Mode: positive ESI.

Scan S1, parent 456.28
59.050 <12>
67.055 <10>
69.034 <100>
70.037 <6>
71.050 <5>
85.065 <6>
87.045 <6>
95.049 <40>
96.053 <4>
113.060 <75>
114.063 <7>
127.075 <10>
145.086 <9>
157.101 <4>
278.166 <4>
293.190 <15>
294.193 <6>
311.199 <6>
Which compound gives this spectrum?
Small ions: 127.075 C7H11O2+, 113.060 C6H9O2+, 95.049 C6H7O+, 87.045 C4H7O2+, 85.065 C5H9O+, 69.034 C4H5O+, 67.055 C5H7+, 59.050 C3H7O+. RT = 207 s

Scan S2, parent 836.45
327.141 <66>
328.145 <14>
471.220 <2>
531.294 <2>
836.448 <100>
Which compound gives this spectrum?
Tentative composition C42H68NaO15+. The selected precursor is its M+1 isotope peak. Confidence 0.75. RT = 206 s

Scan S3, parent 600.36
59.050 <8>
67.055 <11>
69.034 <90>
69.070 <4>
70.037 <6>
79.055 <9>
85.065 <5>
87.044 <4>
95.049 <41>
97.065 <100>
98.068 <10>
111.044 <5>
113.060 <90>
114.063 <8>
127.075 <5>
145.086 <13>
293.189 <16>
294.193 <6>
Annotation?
Small ions: 127.075 C7H11O2+, 113.060 C6H9O2+, 97.065 C6H9O+, 95.049 C6H7O+, 79.055 C6H7+, 69.034 C4H5O+, 67.055 C5H7+, 59.050 C3H7O+. RT = 207 s

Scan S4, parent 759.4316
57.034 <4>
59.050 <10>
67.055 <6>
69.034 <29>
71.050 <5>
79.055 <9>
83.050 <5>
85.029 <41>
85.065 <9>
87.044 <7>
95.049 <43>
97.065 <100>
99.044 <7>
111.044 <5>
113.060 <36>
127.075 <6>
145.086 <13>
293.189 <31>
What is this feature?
Small ions: 127.075 C7H11O2+, 113.060 C6H9O2+, 111.044 C6H7O2+, 99.044 C5H7O2+, 97.065 C6H9O+, 95.049 C6H7O+, 87.044 C4H7O2+, 85.065 C5H9O+, 85.029 C4H5O2+, 79.055 C6H7+, 69.034 C4H5O+, 67.055 C5H7+, 59.050 C3H7O+. RT = 206 s

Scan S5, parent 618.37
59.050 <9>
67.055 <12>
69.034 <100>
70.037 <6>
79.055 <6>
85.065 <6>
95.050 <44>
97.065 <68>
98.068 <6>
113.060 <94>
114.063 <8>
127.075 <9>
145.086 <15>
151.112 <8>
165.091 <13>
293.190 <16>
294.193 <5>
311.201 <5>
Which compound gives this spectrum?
Tentative composition C35H53O9+. The selected precursor is its M+1 isotope peak. Confidence 0.81. RT = 206 s

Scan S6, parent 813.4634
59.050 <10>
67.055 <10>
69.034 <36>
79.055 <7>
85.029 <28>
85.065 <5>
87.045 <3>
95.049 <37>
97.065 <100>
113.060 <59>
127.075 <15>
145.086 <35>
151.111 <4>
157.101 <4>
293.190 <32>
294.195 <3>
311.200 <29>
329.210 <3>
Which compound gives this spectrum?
Small ions: 113.060 C6H9O2+, 97.065 C6H9O+, 95.049 C6H7O+, 85.029 C4H5O2+, 79.055 C6H7+, 69.034 C4H5O+, 67.055 C5H7+, 59.050 C3H7O+. RT = 206 s

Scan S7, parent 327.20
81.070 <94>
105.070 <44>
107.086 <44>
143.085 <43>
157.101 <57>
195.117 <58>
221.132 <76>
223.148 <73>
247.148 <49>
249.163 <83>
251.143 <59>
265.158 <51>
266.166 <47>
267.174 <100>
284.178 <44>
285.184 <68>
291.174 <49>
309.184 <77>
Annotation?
Small ions: 107.086 C8H11+, 105.070 C8H9+, 81.070 C6H9+. RT = 204 s

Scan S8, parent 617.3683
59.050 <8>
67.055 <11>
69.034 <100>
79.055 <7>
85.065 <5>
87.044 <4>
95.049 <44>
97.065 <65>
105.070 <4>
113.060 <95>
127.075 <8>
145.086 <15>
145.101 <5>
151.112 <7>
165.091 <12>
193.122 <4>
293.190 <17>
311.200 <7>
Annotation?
Small ions: 127.075 C7H11O2+, 113.060 C6H9O2+, 97.065 C6H9O+, 95.049 C6H7O+, 79.055 C6H7+, 69.034 C4H5O+, 67.055 C5H7+, 59.050 C3H7O+. RT = 205 s

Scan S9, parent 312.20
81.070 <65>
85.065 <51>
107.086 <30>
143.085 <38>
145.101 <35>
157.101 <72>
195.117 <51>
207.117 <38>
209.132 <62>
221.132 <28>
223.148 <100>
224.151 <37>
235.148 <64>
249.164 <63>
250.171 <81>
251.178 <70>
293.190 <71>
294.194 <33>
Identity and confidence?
Small ions: 107.086 C8H11+, 85.065 C5H9O+, 81.070 C6H9+. RT = 202 s

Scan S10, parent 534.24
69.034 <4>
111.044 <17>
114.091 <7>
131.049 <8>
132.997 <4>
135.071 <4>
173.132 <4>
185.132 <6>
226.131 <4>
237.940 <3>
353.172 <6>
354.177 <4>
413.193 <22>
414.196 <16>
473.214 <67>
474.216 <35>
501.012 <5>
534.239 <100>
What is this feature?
Ion C26H38NaO10+, likely [M+Na]+ of C26H38O10; structure open. The selected precursor is its M+1 isotope peak. Confidence 0.83. RT = 199 s

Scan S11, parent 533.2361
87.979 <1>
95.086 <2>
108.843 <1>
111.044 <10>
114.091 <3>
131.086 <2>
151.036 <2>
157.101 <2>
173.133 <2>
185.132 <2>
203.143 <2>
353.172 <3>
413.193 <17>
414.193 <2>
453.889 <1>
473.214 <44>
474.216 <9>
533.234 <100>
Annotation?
Small ions: 173.133 C13H17+, 114.091 C6H12NO+, 111.044 C6H7O2+. RT = 200 s

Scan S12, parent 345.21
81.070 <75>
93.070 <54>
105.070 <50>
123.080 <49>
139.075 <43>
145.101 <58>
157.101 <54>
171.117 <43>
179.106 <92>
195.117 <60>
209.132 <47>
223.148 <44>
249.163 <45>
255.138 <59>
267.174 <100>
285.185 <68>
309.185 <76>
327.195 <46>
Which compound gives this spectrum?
Small ions: 171.117 C13H15+, 157.101 C12H13+, 105.070 C8H9+, 93.070 C7H9+, 81.070 C6H9+. RT = 204 s

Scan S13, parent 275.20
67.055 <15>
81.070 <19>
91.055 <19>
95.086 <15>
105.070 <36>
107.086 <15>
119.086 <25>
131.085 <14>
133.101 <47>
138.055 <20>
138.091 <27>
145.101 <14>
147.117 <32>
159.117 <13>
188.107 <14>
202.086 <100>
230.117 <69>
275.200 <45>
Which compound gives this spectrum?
Small ions: 131.085 C10H11+, 119.086 C9H11+, 107.086 C8H11+, 105.070 C8H9+, 95.086 C7H11+, 91.055 C7H7+, 81.070 C6H9+, 67.055 C5H7+. Possible markers: 91.055 (benzyl or tropylium). RT = 199 s

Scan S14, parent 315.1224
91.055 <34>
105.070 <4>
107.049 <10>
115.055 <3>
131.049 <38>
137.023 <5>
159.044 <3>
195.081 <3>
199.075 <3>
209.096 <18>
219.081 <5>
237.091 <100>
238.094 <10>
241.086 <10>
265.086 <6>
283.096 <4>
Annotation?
Small ions: 107.049 C7H7O+, 91.055 C7H7+. Possible markers: 91.055 (benzyl or tropylium). RT = 203 s

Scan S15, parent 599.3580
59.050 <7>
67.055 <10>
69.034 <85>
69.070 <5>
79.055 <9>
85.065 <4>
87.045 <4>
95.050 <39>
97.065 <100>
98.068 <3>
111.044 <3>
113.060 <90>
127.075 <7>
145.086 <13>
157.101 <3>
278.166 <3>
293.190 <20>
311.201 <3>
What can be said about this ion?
Small ions: 127.075 C7H11O2+, 113.060 C6H9O2+, 97.065 C6H9O+, 95.050 C6H7O+, 79.055 C6H7+, 69.034 C4H5O+, 67.055 C5H7+, 59.050 C3H7O+. RT = 206 s

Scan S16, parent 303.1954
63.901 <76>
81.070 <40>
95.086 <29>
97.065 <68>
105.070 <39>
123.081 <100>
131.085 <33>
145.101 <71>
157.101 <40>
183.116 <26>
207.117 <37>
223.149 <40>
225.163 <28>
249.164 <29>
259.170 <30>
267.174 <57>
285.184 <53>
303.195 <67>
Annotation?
Small ions: 157.101 C12H13+, 131.085 C10H11+, 123.081 C8H11O+, 105.070 C8H9+, 97.065 C6H9O+, 95.086 C7H11+, 81.070 C6H9+. RT = 203 s

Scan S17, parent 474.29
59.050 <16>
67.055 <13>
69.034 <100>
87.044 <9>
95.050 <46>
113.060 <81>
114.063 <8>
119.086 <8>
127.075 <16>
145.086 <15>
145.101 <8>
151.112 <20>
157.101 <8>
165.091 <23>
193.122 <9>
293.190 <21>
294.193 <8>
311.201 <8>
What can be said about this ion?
Small ions: 157.101 C12H13+, 151.112 C10H15O+, 127.075 C7H11O2+, 119.086 C9H11+, 113.060 C6H9O2+, 95.050 C6H7O+, 87.044 C4H7O2+, 69.034 C4H5O+, 67.055 C5H7+, 59.050 C3H7O+. RT = 206 s

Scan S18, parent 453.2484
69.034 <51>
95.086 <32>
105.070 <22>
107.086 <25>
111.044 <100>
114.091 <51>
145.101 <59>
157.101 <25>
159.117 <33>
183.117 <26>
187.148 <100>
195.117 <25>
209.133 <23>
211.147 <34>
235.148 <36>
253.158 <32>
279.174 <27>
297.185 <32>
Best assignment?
Small ions: 157.101 C12H13+, 114.091 C6H12NO+, 111.044 C6H7O2+, 107.086 C8H11+, 105.070 C8H9+, 95.086 C7H11+, 69.034 C4H5O+. RT = 198 s

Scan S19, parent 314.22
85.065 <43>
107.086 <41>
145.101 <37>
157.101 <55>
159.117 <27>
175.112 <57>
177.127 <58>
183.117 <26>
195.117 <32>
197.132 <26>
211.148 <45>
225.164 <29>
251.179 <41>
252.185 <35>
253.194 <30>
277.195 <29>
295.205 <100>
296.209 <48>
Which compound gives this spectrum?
Ion formula C21H29O2+; adduct and structure open. The selected precursor is its M+1 isotope peak. Confidence 0.94. RT = 217 s

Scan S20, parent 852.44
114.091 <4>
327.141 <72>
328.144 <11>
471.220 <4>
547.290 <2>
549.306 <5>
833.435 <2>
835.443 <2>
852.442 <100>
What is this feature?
Ion C42H68NaO16+, likely [M+Na]+ of C42H68O16; structure open. The selected precursor is its M+1 isotope peak. Confidence 0.80. RT = 205 s

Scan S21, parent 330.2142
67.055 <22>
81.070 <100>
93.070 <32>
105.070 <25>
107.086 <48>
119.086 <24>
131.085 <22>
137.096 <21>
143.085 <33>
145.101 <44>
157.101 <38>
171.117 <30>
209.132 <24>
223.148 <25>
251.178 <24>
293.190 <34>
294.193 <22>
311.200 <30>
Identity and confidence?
Ion formula C21H29O3+; adduct and structure open. The selected precursor is its M+1 isotope peak. Confidence 0.97. RT = 202 s

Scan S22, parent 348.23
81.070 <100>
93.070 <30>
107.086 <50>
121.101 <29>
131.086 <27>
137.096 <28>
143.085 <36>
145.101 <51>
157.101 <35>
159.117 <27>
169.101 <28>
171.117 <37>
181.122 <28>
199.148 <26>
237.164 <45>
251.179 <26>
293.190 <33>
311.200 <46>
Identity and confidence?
Small ions: 171.117 C13H15+, 169.101 C13H13+, 157.101 C12H13+, 143.085 C11H11+, 137.096 C9H13O+, 131.086 C10H11+, 107.086 C8H11+, 93.070 C7H9+, 81.070 C6H9+. RT = 203 s

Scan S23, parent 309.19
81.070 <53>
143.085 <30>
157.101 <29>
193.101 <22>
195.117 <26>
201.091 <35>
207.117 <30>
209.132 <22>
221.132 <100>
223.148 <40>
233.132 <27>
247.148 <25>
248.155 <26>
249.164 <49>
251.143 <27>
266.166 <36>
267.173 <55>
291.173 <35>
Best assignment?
Small ions: 81.070 C6H9+. RT = 205 s

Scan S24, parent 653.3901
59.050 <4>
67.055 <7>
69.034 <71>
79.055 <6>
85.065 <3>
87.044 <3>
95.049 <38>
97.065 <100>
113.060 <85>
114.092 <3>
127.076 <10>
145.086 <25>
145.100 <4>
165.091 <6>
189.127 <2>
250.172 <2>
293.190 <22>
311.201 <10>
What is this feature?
Small ions: 127.076 C7H11O2+, 113.060 C6H9O2+, 97.065 C6H9O+, 95.049 C6H7O+, 79.055 C6H7+, 69.034 C4H5O+, 67.055 C5H7+. RT = 206 s

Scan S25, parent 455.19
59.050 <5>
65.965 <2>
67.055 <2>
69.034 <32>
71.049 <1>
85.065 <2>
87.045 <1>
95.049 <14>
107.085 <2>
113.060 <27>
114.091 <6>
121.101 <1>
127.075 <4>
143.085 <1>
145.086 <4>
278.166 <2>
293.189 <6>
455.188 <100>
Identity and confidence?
Small ions: 127.075 C7H11O2+, 114.091 C6H12NO+, 113.060 C6H9O2+, 95.049 C6H7O+, 85.065 C5H9O+, 69.034 C4H5O+, 59.050 C3H7O+. RT = 210 s

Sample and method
Sample origin: Euphorbiaceae
Acquired on: Q-Exactive Plus
Study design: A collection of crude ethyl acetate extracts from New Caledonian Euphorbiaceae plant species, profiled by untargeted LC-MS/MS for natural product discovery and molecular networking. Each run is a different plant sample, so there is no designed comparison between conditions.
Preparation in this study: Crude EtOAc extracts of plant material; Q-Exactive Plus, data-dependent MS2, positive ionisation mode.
Run details: setting: New Caledonia; material: plant crude extract; extract: ethyl acetate; method: Q-Exactive Plus, ddMS2, positive mode
Study: New Caledonian Euphorbiaceae part1
